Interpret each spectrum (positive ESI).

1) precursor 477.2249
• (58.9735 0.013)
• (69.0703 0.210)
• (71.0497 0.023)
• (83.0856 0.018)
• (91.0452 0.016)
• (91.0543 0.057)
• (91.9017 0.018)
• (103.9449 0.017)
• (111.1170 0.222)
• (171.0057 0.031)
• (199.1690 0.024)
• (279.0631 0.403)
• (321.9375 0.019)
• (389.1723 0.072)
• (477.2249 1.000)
[M+Na]+ of C27H34O6; a weak lead is CC(C)C(=O)OCC(C)(C)C(OC(=O)c1ccccc1C(=O)OCc1ccccc1)C(C)C or something close to it. Likely class: Benzene and substituted derivatives. Elutes at 6.3 min.
Fragment ions: 477.2249 precursor; 389.1723 C23H26NaO4+ loss of C4H8O2; 279.0631 C15H12NaO4+; 199.1690 C12H23O2+; 111.1170 C8H15+; 91.0543 C7H7+; 83.0856 C6H11+; 71.0497 C4H7O+; 69.0703 C5H9+
Chance of each structure for C27H34O6 [M+Na]+: CC(C)C(=O)OCC(C)(C)C(OC(=O)c1ccccc1C(=O)OCc1ccccc1)C(C)C, p=0.51; CCCC(=O)OCC(C)(C)C(OC(=O)c1ccccc1C(=O)OCc1ccccc1)C(C)C, p=0.06; other, p=0.43

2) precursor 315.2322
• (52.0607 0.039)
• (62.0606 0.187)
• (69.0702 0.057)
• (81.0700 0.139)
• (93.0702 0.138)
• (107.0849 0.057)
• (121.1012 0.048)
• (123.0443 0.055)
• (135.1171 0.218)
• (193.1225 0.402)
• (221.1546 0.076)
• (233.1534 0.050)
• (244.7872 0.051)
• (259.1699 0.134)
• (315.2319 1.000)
[M+H]+ of C21H30O2; a weak lead is delta9-Tetrahydrocannabinol, CCCCCc1cc(O)c2c(c1)OC(C)(C)C1CCC(C)=CC21 or something close to it. Likely class: Benzopyrans. Elutes at 6.3 min.
Fragment ions: 315.2319 precursor; 259.1699 C17H23O2+ loss of C4H8; 233.1534 C15H21O2+ loss of C6H10; 221.1546 C14H21O2+ loss of C7H10; 193.1225 C12H17O2+; 135.1171 C10H15+; 123.0443 C7H7O2+; 121.1012 C9H13+; 107.0849 C8H11+; 93.0702 C7H9+; 81.0700 C6H9+; 69.0702 C5H9+
Chance of each structure for C21H30O2 [M+H]+: delta9-Tetrahydrocannabinol, CCCCCc1cc(O)c2c(c1)OC(C)(C)C1CCC(C)=CC21, p=0.33; Cannabidiol, C=C(C)C1CCC(C)=CC1c1c(O)cc(CCCCC)cc1O, p=0.23; Abnormal cannabidiol, C=C(C)C1CCC(C)=CC1c1c(O)cc(O)cc1CCCCC, p=0.05; other, p=0.39

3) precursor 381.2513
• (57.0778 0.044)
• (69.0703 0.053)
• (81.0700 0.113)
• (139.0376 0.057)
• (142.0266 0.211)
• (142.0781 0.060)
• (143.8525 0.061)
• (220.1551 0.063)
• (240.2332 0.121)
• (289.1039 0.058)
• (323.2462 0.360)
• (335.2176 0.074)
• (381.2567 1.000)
Precursor loses C2H8NO4P to 240.2332. Fragments with one fitting formula: 81.0700 C6H9+, 69.0703 C5H9+. Elutes at 4.3 min.

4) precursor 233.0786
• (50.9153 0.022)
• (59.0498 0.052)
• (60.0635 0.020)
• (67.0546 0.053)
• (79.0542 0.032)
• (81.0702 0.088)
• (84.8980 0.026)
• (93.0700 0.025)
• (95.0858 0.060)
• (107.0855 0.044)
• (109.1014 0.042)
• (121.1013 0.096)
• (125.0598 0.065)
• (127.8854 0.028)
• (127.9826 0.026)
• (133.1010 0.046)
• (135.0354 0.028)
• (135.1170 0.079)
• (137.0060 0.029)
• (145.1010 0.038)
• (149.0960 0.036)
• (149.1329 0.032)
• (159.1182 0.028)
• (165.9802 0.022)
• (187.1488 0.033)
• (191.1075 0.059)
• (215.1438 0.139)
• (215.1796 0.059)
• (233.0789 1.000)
C11H14NaO4+; most likely C11H14O4 as [M+Na]+. No structure assigned. Elutes at 5.3 min.
Fragment ions: 233.0789 precursor; 149.0960 C10H13O+ loss of CHNaO3; 125.0598 C7H9O2+; 121.1013 C9H13+; 109.1014 C8H13+; 107.0855 C8H11+; 95.0858 C7H11+; 93.0700 C7H9+; 81.0702 C6H9+; 79.0542 C6H7+; 67.0546 C5H7+; 59.0498 C3H7O+

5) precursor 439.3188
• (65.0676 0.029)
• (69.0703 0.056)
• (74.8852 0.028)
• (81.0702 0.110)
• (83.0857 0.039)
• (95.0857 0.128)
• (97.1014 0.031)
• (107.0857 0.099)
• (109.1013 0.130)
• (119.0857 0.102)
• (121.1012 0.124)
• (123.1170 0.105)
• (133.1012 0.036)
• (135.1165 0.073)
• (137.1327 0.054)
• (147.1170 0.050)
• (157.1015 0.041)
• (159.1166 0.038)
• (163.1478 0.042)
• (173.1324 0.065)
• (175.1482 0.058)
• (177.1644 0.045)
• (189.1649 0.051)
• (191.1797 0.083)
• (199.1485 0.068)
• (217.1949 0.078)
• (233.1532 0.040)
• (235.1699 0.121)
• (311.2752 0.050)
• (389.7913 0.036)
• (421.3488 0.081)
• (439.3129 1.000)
Fragments with one fitting formula: 173.1324 C13H17+, 159.1166 C12H15+, 157.1015 C12H13+, 147.1170 C11H15+, 137.1327 C10H17+, 133.1012 C10H13+, 123.1170 C9H15+, 121.1012 C9H13+, 119.0857 C9H11+, 109.1013 C8H13+, 107.0857 C8H11+, 97.1014 C7H13+, 95.0857 C7H11+, 83.0857 C6H11+, 81.0702 C6H9+, 69.0703 C5H9+. Candidate ion formulas, none certain: C22H48O6P+ (82% of fragment height). Elutes at 6.9 min.

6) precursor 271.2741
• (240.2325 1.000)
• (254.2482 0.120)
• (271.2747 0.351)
C16H35N2O+; most likely C16H34N2O as [M+H]+. No structure assigned. Elutes at 4.3 min.
Fragment ions: 271.2747 precursor; 254.2482 C16H32NO+ loss of NH3; 240.2325 C15H30NO+ loss of CH5N
Chance of each structure for C16H34N2O [M+H]+: N-[3-(methylamino)propyl]dodecanamide, CCCCCCCCCCCC(=O)NCCCNC, p=0.30; N-(3-aminopropyl)-N-methyldodecanamide, CCCCCCCCCCCC(=O)N(C)CCCN, p=0.07; other, p=0.63

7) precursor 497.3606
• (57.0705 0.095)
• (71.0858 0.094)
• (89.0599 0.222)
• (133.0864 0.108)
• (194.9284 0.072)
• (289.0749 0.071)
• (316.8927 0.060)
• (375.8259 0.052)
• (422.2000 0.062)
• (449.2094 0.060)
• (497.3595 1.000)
Tentative composition C30H50NaO4+. This ion alone may not settle the call. Elutes at 6.2 min.
Fragment ions: 497.3595 precursor; 71.0858 C5H11+; 57.0705 C4H9+

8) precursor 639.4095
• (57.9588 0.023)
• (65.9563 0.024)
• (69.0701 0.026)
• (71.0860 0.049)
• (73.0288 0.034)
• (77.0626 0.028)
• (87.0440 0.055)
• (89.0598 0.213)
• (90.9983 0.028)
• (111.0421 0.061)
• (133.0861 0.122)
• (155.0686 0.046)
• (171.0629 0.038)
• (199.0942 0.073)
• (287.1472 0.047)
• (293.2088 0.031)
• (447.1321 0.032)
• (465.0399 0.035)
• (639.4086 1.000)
Likely Nonoxynol-9, CCCCCCCCCc1ccc(OCCOCCOCCOCCOCCOCCOCCOCCOCCO)cc1 (C33H60O10, [M+Na]+). Elutes at 5.7 min.
Fragment ions: 639.4086 precursor; 293.2088 C16H30NaO3+; 287.1472 C12H24NaO6+; 199.0942 C8H16NaO4+; 171.0629 C6H12NaO4+; 155.0686 C6H12NaO3+; 133.0861 C6H13O3+ (*CCOCCOCCO); 111.0421 C4H8NaO2+; 89.0598 C4H9O2+ (*CCOCCO); 87.0440 C4H7O2+; 73.0288 C3H5O2+; 71.0860 C5H11+ (*CCCCC); 69.0701 C5H9+
Chance of each structure for C33H60O10 [M+Na]+: Nonoxynol-9, CCCCCCCCCc1ccc(OCCOCCOCCOCCOCCOCCOCCOCCOCCO)cc1, p=0.77; other, p=0.23

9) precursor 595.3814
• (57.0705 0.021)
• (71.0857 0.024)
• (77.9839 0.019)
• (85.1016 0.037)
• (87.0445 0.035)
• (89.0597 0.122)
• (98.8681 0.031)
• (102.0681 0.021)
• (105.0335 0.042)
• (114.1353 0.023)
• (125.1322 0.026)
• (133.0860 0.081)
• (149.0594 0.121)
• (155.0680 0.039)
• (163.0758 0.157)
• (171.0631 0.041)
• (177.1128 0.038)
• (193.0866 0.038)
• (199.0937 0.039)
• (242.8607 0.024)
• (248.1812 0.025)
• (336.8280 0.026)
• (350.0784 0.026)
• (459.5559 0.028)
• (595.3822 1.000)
Tentative composition C31H56NaO9+. Elutes at 5.7 min.
Fragment ions: 595.3822 precursor; 199.0937 C8H16NaO4+; 193.0866 C11H13O3+; 171.0631 C6H12NaO4+; 163.0758 C10H11O2+; 155.0680 C6H12NaO3+; 149.0594 C9H9O2+; 125.1322 C9H17+; 105.0335 C7H5O+; 87.0445 C4H7O2+; 85.1016 C6H13+; 71.0857 C5H11+; 57.0705 C4H9+
Chance of each structure for C31H56O9 [M+Na]+: CCCCCCC(C)(C)c1ccc(OCCOCCOCCOCCOCCOCCOCCOCCO)cc1, p=0.20; CCCCCCCCCc1ccc(OCCOCCOCCOCCOCCOCCOCCOCCO)cc1, p=0.04; CCC(C)(C)CC(C)(C)c1ccc(OCCOCCOCCOCCOCCOCCOCCOCCO)cc1 (in silico), p=0.03; other, p=0.73

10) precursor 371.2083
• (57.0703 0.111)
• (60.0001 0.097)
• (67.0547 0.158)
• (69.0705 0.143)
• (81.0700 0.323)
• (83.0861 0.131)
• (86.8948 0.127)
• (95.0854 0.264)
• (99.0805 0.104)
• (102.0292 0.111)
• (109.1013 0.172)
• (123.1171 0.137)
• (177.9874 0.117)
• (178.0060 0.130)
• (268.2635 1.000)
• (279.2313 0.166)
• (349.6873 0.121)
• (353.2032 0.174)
Fragments with one fitting formula: 123.1171 C9H15+, 109.1013 C8H13+, 99.0805 C6H11O+, 95.0854 C7H11+, 83.0861 C6H11+, 81.0700 C6H9+, 67.0547 C5H7+, 57.0703 C4H9+. Elutes at 4.4 min.

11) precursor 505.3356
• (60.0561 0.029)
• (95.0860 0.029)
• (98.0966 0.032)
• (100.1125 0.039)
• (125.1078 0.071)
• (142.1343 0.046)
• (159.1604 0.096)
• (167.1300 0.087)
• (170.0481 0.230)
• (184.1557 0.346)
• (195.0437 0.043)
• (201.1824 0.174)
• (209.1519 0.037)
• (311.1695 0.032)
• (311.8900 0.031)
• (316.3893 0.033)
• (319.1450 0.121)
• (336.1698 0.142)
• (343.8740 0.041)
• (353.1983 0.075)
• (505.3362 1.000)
Ion formula C24H50NaO9+; adduct and structure open. This ion alone may not settle the call. Much of the strong signal is not assigned to this ion. Elutes at 4.0 min.

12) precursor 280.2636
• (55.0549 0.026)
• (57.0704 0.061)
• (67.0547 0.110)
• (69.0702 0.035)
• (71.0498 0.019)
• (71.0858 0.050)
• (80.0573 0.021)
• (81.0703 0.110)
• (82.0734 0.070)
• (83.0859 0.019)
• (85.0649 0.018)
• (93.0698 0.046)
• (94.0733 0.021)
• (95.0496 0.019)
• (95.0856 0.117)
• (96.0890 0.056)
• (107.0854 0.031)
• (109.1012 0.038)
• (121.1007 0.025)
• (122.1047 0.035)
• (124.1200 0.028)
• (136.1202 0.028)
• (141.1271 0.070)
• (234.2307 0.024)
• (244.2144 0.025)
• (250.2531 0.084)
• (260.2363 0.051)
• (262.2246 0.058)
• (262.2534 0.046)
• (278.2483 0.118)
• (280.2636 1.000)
Ion formula C18H34NO+; adduct and structure open. Elutes at 4.6 min.
Fragment ions: 280.2636 precursor; 262.2534 C18H32N+ loss of H2O; 250.2531 C17H32N+ loss of CH2O; 141.1271 C9H17O+; 121.1007 C9H13+; 109.1012 C8H13+; 107.0854 C8H11+; 95.0856 C7H11+; 95.0496 C6H7O+; 93.0698 C7H9+; 85.0649 C5H9O+; 83.0859 C6H11+; 81.0703 C6H9+; 71.0858 C5H11+; 71.0498 C4H7O+; 69.0702 C5H9+; 67.0547 C5H7+; 57.0704 C4H9+; 55.0549 C4H7+

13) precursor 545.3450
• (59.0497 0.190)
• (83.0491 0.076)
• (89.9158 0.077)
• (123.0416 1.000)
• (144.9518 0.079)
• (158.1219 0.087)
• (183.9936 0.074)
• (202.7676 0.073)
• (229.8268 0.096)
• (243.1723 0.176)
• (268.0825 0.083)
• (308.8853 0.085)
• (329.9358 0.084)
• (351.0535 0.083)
Tentative composition C30H50NaO7+. Elutes at 6.5 min.
Fragment ions: 243.1723 C15H24NaO+; 123.0416 C5H8NaO2+; 83.0491 C5H7O+; 59.0497 C3H7O+

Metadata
Organism: Homo sapiens
Mass spectrometer: Q Exactive
Clinical group: Staphylococcus aureus device infection
Treatment: bacteriophage therapy with antibiotics
Time: day 3
Material: skin swab
Extract: ethanol-water (1:1)
Method: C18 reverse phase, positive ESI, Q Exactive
Dataset: Bacteriophage
Tags: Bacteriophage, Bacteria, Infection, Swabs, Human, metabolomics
